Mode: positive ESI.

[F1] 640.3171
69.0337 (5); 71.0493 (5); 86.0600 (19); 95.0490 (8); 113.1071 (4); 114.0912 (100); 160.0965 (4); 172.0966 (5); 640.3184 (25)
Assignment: By mass alone: 114.0912 C6H12NO+, 95.0490 C6H7O+, 86.0600 C4H8NO+. No formula scored well. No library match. RT 2.5 min.

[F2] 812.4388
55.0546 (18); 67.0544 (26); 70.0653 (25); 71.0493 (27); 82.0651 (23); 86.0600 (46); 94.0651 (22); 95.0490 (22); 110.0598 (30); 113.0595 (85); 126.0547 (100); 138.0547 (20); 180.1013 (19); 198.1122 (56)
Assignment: By mass alone: 138.0547 C7H8NO2+, 126.0547 C6H8NO2+, 113.0595 C6H9O2+, 110.0598 C6H8NO+, 95.0490 C6H7O+, 94.0651 C6H8N+, 86.0600 C4H8NO+, 82.0651 C5H8N+, 71.0493 C4H7O+, 70.0653 C4H8N+, 67.0544 C5H7+, 55.0546 C4H7+. Possible markers: 70.0653 (proline immonium). No formula scored well. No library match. RT 2.5 min.

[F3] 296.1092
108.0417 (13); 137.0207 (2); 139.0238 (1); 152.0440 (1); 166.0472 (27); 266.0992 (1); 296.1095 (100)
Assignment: Tentative composition C12H19NNaO6+. This ion alone may not settle the call. RT 2.5 min.
Peak formulas, by exact mass: 108.0417 C4H7NNaO+ loss of C8H12O5; 137.0207 C5H6NaO3+ loss of C7H13NO3; 139.0238 C3H7O6+ loss of C9H12NNa; 166.0472 C6H9NNaO3+ loss of C6H10O3; 266.0992 C11H17NNaO5+ loss of CH2O; 296.1095 C12H19NNaO6+ precursor

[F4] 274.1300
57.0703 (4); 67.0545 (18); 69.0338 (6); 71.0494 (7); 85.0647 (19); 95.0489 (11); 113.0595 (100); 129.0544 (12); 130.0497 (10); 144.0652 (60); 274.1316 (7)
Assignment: By mass alone: 144.0652 C6H10NO3+, 130.0497 C5H8NO3+, 129.0544 C6H9O3+, 113.0595 C6H9O2+, 95.0489 C6H7O+, 85.0647 C5H9O+, 71.0494 C4H7O+, 69.0338 C4H5O+, 67.0545 C5H7+. No formula scored well. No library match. RT 2.5 min.

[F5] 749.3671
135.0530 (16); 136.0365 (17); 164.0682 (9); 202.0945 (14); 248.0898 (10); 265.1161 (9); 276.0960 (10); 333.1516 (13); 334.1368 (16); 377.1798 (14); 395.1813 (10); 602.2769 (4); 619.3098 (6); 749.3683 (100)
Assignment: Tentative composition C33H54N6NaO12+. RT 2.5 min.
Peak formulas, by exact mass: 135.0530 C5H8N2NaO+; 136.0365 C5H7NNaO2+; 164.0682 C7H11NNaO2+; 202.0945 C9H13N3NaO+; 248.0898 C12H11N5Na+; 334.1368 C14H21N3NaO5+; 602.2769 C27H41N5NaO9+ loss of C6H13NO3; 749.3683 C33H54N6NaO12+ precursor

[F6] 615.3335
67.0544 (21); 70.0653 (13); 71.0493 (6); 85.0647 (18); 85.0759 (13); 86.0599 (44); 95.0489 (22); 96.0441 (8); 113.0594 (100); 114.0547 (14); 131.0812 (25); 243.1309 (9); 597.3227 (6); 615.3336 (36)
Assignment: By mass alone: 131.0812 C5H11N2O2+, 114.0547 C5H8NO2+, 113.0594 C6H9O2+, 96.0441 C5H6NO+, 95.0489 C6H7O+, 86.0599 C4H8NO+, 85.0759 C4H9N2+, 85.0647 C5H9O+, 71.0493 C4H7O+, 70.0653 C4H8N+, 67.0544 C5H7+. Ranked ion formulas (unconfirmed): C27H47N6O10+ 0.31. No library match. RT 2.5 min.

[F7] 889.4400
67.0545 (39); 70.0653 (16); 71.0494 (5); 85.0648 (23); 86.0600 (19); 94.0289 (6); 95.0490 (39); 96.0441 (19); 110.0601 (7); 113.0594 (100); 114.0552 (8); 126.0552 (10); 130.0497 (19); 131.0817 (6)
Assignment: Tentative composition C39H65N6O17+. RT 2.6 min.
Peak formulas, by exact mass: 67.0545 C5H7+; 70.0653 C4H8N+; 71.0494 C4H7O+; 85.0648 C5H9O+; 86.0600 C4H8NO+; 94.0289 C5H4NO+; 95.0490 C6H7O+; 96.0441 C5H6NO+; 110.0601 C6H8NO+; 113.0594 C6H9O2+; 114.0552 C5H8NO2+; 126.0552 C6H8NO2+; 130.0497 C5H8NO3+; 131.0817 C5H11N2O2+

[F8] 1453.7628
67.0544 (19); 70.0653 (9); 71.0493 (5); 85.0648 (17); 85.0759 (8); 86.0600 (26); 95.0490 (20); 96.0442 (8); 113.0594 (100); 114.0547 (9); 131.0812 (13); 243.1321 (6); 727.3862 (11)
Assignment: [2M+H]+ of C33H54N6O12; a weak lead is desferricoprogen B, CC(=CC(=O)N(O)CCCC(N)C(=O)OCCC(C)=CC(=O)N(O)CCCC1N=C(O)C(CCCN(O)C(=O)C=C(C)CCO)N=C1O)CCO or something close to it. Likely class: Carboxylic acids and derivatives. This ion alone may not settle the call. RT 2.6 min.
Peak formulas, by exact mass: 67.0544 C5H7+; 70.0653 C4H8N+; 71.0493 C4H7O+; 85.0648 C5H9O+; 85.0759 C4H9N2+; 86.0600 C4H8NO+; 95.0490 C6H7O+; 96.0442 C5H6NO+; 113.0594 C6H9O2+; 114.0547 C5H8NO2+; 131.0812 C5H11N2O2+

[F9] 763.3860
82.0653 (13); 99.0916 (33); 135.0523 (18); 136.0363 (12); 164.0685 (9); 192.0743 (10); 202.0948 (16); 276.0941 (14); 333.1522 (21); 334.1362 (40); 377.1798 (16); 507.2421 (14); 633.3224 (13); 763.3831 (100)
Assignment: Ion C34H56N6NaO12+, likely [M+Na]+ of C34H56N6O12; structure open. This ion alone may not settle the call. RT 2.6 min.
Peak formulas, by exact mass: 82.0653 C5H8N+; 99.0916 C5H11N2+; 135.0523 C5H8N2NaO+; 136.0363 C5H7NNaO2+; 164.0685 C7H11NNaO2+; 192.0743 C7H11N3NaO2+; 202.0948 C9H13N3NaO+; 763.3831 C34H56N6NaO12+ precursor

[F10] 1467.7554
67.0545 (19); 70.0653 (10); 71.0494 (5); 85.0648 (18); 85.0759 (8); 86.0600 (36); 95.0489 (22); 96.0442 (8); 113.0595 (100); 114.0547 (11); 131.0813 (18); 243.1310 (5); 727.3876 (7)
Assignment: By mass alone: 131.0813 C5H11N2O2+, 114.0547 C5H8NO2+, 113.0595 C6H9O2+, 96.0442 C5H6NO+, 95.0489 C6H7O+, 86.0600 C4H8NO+, 85.0759 C4H9N2+, 85.0648 C5H9O+, 70.0653 C4H8N+, 67.0545 C5H7+. No formula scored well. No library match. RT 2.6 min.

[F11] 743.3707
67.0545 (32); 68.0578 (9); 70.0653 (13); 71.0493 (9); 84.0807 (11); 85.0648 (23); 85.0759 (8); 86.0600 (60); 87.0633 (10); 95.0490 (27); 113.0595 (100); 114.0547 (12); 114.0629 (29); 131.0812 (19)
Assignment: Tentative composition C33H53N6O13+. What was isolated is the M+2 isotope of that ion. RT 2.6 min.

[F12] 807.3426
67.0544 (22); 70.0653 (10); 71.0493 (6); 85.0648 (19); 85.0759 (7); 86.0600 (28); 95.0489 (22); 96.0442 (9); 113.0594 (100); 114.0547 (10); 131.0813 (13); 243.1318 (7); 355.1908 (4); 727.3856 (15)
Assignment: Ion C33H55N6O15S+, likely [M+H]+ of C33H54N6O15S; structure open. RT 2.6 min.
Peak formulas, by exact mass: 67.0544 C5H7+; 70.0653 C4H8N+; 71.0493 C4H7O+; 85.0648 C5H9O+; 85.0759 C4H9N2+; 86.0600 C4H8NO+; 95.0489 C6H7O+; 96.0442 C5H6NO+; 113.0594 C6H9O2+; 114.0547 C5H8NO2+; 131.0813 C5H11N2O2+; 727.3856 C33H55N6O12+ loss of SO3

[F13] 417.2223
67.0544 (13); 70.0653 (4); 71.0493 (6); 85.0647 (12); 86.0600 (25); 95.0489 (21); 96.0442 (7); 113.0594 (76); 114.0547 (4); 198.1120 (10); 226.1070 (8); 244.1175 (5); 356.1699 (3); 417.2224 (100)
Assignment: Ion C19H33N2O8+, likely [M+H]+ of C19H32N2O8; structure open. RT 2.6 min.
Peak formulas, by exact mass: 67.0544 C5H7+; 70.0653 C4H8N+; 71.0493 C4H7O+; 85.0647 C5H9O+; 86.0600 C4H8NO+; 95.0489 C6H7O+; 96.0442 C5H6NO+; 113.0594 C6H9O2+; 114.0547 C5H8NO2+; 198.1120 C10H16NO3+; 226.1070 C11H16NO4+ loss of C8H17NO4; 244.1175 C11H18NO5+ loss of C8H15NO3; 356.1699 C17H26NO7+ loss of C2H7NO; 417.2224 C19H33N2O8+ precursor
Structure candidates for C19H32N2O8 [M+H]+, most likely first: 18% CC(=CC(=O)N(O)CCCC(C(=O)OCCC(C)=CC(=O)O)[N+](C)(C)[O-])CCO (in silico); 82% other

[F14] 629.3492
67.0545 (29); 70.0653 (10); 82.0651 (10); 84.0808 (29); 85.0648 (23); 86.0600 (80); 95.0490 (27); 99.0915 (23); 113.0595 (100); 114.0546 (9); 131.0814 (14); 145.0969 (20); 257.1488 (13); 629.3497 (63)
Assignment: Ranked ion formulas (unconfirmed): C28H49N6O10+ 0.58. If right, neutral C28H48N6O10, [M+H]+. Assuming C28H49N6O10+: main product ions: 257.1488 C12H21N2O4+, 145.0969 C6H13N2O2+, 131.0814 C5H11N2O2+, 114.0546 C5H8NO2+, 113.0595 C6H9O2+, 99.0915 C5H11N2+, 95.0490 C6H7O+, 86.0600 C4H8NO+, 85.0648 C5H9O+, 84.0808 C5H10N+, 82.0651 C5H8N+, 70.0653 C4H8N+, 67.0545 C5H7+. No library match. RT 2.7 min.

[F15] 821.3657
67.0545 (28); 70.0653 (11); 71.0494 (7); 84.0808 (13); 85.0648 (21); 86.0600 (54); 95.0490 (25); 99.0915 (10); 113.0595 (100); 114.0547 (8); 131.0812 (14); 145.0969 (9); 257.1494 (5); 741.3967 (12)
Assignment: By mass alone: 145.0969 C6H13N2O2+, 131.0812 C5H11N2O2+, 114.0547 C5H8NO2+, 113.0595 C6H9O2+, 99.0915 C5H11N2+, 95.0490 C6H7O+, 86.0600 C4H8NO+, 85.0648 C5H9O+, 84.0808 C5H10N+, 71.0494 C4H7O+, 70.0653 C4H8N+, 67.0545 C5H7+. No formula scored well. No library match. RT 2.7 min.

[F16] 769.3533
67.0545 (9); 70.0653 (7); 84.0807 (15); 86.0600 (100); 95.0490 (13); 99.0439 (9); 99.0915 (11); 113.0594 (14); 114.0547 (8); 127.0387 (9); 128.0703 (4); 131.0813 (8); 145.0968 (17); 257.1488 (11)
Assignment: By mass alone: 145.0968 C6H13N2O2+, 131.0813 C5H11N2O2+, 127.0387 C6H7O3+, 114.0547 C5H8NO2+, 113.0594 C6H9O2+, 99.0915 C5H11N2+, 99.0439 C5H7O2+, 95.0490 C6H7O+, 86.0600 C4H8NO+, 84.0807 C5H10N+, 70.0653 C4H8N+, 67.0545 C5H7+. Possible markers: 84.0807 (lysine or pipecolate immonium). No formula scored well. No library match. RT 2.7 min.

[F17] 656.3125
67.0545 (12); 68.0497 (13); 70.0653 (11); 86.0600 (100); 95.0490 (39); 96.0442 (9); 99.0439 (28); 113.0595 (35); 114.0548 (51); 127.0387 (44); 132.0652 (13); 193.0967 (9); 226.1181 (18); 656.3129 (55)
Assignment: By mass alone: 132.0652 C5H10NO3+, 127.0387 C6H7O3+, 114.0548 C5H8NO2+, 113.0595 C6H9O2+, 99.0439 C5H7O2+, 96.0442 C5H6NO+, 95.0490 C6H7O+, 86.0600 C4H8NO+, 70.0653 C4H8N+, 68.0497 C4H6N+, 67.0545 C5H7+. No formula scored well. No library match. RT 2.7 min.

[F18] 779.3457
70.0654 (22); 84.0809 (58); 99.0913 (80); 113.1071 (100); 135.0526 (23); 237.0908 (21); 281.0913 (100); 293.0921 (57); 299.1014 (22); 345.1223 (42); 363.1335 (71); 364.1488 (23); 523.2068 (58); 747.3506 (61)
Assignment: By mass alone: 113.1071 C6H13N2+, 99.0913 C5H11N2+, 84.0809 C5H10N+, 70.0654 C4H8N+. Possible markers: 84.0809 (lysine or pipecolate immonium), 70.0654 (proline immonium). No formula scored well. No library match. RT 2.7 min.

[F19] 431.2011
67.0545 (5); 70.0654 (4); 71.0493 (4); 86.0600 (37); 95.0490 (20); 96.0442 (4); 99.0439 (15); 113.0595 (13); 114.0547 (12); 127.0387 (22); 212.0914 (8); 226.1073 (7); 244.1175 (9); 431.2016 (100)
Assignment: Ranked ion formulas (unconfirmed): C19H31N2O9+ 0.68. Assuming C19H31N2O9+: fragments: 244.1175 C11H18NO5+, 226.1073 C11H16NO4+, 212.0914 C10H14NO4+, 127.0387 C6H7O3+, 114.0547 C5H8NO2+, 113.0595 C6H9O2+, 99.0439 C5H7O2+, 96.0442 C5H6NO+, 95.0490 C6H7O+, 86.0600 C4H8NO+, 71.0493 C4H7O+, 70.0654 C4H8N+, 67.0545 C5H7+. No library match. RT 2.7 min.

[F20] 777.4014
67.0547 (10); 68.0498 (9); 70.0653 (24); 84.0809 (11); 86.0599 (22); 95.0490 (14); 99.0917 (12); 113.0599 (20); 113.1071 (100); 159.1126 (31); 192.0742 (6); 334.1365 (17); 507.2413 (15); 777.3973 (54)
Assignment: By mass alone: 159.1126 C7H15N2O2+, 113.1071 C6H13N2+, 113.0599 C6H9O2+, 99.0917 C5H11N2+, 95.0490 C6H7O+, 86.0599 C4H8NO+, 84.0809 C5H10N+, 70.0653 C4H8N+, 68.0498 C4H6N+, 67.0547 C5H7+. Possible markers: 70.0653 (proline immonium). No formula scored well. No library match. RT 2.7 min.

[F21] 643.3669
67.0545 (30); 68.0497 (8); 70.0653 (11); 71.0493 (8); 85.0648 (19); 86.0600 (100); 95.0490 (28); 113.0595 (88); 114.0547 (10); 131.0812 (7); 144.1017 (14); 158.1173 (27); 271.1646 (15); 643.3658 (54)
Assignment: By mass alone: 158.1173 C8H16NO2+, 144.1017 C7H14NO2+, 131.0812 C5H11N2O2+, 114.0547 C5H8NO2+, 113.0595 C6H9O2+, 95.0490 C6H7O+, 86.0600 C4H8NO+, 85.0648 C5H9O+, 71.0493 C4H7O+, 70.0653 C4H8N+, 68.0497 C4H6N+, 67.0545 C5H7+. No formula scored well. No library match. RT 2.7 min.

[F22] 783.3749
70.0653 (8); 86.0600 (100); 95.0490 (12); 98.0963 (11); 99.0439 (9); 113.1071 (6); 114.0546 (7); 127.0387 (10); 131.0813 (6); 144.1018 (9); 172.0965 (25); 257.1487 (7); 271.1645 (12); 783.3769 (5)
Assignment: Tentative composition C35H55N6O14+. RT 2.7 min.
Peak formulas, by exact mass: 70.0653 C4H8N+; 86.0600 C4H8NO+; 95.0490 C6H7O+; 98.0963 C6H12N+; 99.0439 C5H7O2+; 113.1071 C6H13N2+; 114.0546 C5H8NO2+; 127.0387 C6H7O3+; 131.0813 C5H11N2O2+; 144.1018 C7H14NO2+; 172.0965 C8H14NO3+; 257.1487 C12H21N2O4+; 271.1645 C13H23N2O4+; 783.3769 C35H55N6O14+ precursor

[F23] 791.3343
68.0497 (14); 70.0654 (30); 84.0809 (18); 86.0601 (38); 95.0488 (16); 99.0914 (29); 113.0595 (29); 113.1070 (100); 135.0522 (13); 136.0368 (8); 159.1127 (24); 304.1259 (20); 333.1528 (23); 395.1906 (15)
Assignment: By mass alone: 159.1127 C7H15N2O2+, 113.1070 C6H13N2+, 113.0595 C6H9O2+, 99.0914 C5H11N2+, 95.0488 C6H7O+, 86.0601 C4H8NO+, 84.0809 C5H10N+, 70.0654 C4H8N+, 68.0497 C4H6N+. Possible markers: 84.0809 (lysine or pipecolate immonium), 70.0654 (proline immonium). No formula scored well. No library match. RT 2.7 min.

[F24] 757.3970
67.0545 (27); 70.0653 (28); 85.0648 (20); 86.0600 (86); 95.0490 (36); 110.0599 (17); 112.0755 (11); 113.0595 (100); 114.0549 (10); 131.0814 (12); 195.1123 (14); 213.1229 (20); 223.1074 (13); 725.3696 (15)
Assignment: Tentative composition C34H57N6O13+. RT 2.8 min.
Peak formulas, by exact mass: 67.0545 C5H7+; 70.0653 C4H8N+; 85.0648 C5H9O+; 86.0600 C4H8NO+; 95.0490 C6H7O+; 110.0599 C6H8NO+; 112.0755 C6H10NO+; 113.0595 C6H9O2+; 114.0549 C5H8NO2+; 131.0814 C5H11N2O2+; 195.1123 C10H15N2O2+; 213.1229 C10H17N2O3+; 223.1074 C11H15N2O3+; 725.3696 C33H53N6O12+ loss of CH4O

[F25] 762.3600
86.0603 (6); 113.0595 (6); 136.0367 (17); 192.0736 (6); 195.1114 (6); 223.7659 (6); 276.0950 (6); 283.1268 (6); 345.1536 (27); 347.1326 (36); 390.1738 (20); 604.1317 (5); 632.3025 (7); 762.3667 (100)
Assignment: By mass alone: 113.0595 C6H9O2+, 86.0603 C4H8NO+. No formula scored well. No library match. RT 2.8 min.

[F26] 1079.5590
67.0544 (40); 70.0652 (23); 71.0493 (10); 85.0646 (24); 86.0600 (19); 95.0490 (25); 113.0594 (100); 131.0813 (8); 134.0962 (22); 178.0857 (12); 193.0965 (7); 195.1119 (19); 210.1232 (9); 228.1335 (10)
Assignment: By mass alone: 134.0962 C9H12N+, 131.0813 C5H11N2O2+, 113.0594 C6H9O2+, 95.0490 C6H7O+, 86.0600 C4H8NO+, 85.0646 C5H9O+, 71.0493 C4H7O+, 70.0652 C4H8N+, 67.0544 C5H7+. Possible markers: 70.0652 (proline immonium). No formula scored well. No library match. RT 2.8 min.

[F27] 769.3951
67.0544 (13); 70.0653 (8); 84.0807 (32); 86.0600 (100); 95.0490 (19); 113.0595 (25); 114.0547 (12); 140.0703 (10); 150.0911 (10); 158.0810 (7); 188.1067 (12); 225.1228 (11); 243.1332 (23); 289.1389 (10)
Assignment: By mass alone: 158.0810 C7H12NO3+, 150.0911 C9H12NO+, 140.0703 C7H10NO2+, 114.0547 C5H8NO2+, 113.0595 C6H9O2+, 95.0490 C6H7O+, 86.0600 C4H8NO+, 84.0807 C5H10N+, 70.0653 C4H8N+, 67.0544 C5H7+. Possible markers: 84.0807 (lysine or pipecolate immonium). No formula scored well. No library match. RT 2.8 min.

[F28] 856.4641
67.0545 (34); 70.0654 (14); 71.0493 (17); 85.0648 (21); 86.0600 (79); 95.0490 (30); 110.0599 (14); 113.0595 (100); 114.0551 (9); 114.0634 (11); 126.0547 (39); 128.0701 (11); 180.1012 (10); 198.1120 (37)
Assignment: By mass alone: 128.0701 C6H10NO2+, 126.0547 C6H8NO2+, 114.0551 C5H8NO2+, 113.0595 C6H9O2+, 110.0599 C6H8NO+, 95.0490 C6H7O+, 86.0600 C4H8NO+, 85.0648 C5H9O+, 71.0493 C4H7O+, 70.0654 C4H8N+, 67.0545 C5H7+. No formula scored well. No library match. RT 2.8 min.

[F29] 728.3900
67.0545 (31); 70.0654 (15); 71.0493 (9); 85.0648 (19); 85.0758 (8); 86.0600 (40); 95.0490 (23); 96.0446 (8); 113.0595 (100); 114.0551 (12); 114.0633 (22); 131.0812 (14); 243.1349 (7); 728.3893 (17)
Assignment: [M+H]+ of C33H54N6O12; a weak lead is desferricoprogen B, CC(=CC(=O)N(O)CCCC(N)C(=O)OCCC(C)=CC(=O)N(O)CCCC1N=C(O)C(CCCN(O)C(=O)C=C(C)CCO)N=C1O)CCO or something close to it. What was isolated is the M+1 isotope of that ion. RT 2.8 min.

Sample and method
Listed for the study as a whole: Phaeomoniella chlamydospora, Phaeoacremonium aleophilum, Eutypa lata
Mass spectrometer: Q Exactive
Material: fungal culture extract
Title: Fungal Siderophores
Tags: Wine, Fungus, Siderophore
